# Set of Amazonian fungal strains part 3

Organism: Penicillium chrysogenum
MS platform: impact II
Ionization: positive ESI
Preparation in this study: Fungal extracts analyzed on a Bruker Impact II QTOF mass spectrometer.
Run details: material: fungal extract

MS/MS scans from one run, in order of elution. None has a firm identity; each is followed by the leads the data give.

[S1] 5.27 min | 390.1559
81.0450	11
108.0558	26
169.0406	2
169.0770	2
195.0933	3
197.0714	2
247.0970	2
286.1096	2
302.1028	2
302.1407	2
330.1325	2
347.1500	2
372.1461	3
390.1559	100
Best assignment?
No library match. Candidate ion formulas, none certain: C18H21FN5O4+ (score 0.21, explains 100%). Neutral losses: H2O to 372.1461. By mass alone: 81.0450 C4H5N2+.

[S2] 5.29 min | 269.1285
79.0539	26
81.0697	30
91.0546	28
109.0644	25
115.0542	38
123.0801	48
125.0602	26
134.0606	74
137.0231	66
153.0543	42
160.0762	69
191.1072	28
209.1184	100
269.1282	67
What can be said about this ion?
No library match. No formula scored well. By mass alone: 125.0602 C7H9O2+, 115.0542 C9H7+, 91.0546 C7H7+, 81.0697 C6H9+, 79.0539 C6H7+.

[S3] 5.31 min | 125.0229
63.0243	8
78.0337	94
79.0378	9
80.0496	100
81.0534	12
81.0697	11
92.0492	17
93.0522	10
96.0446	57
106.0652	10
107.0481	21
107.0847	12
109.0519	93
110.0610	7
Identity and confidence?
Tentative composition C6H5O3+. Possibly formed in the source. Much of the strong signal is not assigned to this ion.
